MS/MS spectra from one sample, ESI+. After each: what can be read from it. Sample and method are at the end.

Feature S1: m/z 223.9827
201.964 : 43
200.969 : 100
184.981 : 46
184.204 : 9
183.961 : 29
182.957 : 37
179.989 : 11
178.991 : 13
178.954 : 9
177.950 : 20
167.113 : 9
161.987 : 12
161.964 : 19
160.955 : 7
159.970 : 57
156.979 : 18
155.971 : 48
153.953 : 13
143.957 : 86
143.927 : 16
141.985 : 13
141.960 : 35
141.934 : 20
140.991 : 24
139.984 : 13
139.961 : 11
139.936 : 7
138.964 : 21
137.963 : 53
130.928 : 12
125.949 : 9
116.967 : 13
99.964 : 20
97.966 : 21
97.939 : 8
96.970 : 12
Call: Reads as inorganic or metal-containing ion. A better scan would help confirm this. Confidence 0.75. Elutes at 10.0 min.

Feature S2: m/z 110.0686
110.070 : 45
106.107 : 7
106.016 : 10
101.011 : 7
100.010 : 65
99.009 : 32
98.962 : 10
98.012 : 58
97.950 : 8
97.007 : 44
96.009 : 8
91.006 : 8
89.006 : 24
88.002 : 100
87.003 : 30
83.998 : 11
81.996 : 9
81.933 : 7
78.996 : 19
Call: No annotation. Elutes at 10.0 min.

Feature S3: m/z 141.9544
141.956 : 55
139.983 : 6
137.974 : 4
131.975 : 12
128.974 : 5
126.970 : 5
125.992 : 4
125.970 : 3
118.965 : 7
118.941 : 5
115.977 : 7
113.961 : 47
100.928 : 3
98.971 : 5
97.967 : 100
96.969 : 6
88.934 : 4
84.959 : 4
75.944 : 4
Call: Reads as inorganic or metal-containing ion. Confidence 0.80. Elutes at 10.0 min.

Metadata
Organism: Homo sapiens
Acquired on: maXis
Preparation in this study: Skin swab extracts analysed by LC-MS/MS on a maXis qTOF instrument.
Run details: material: skin swab extract
Project: skin swabs
Repository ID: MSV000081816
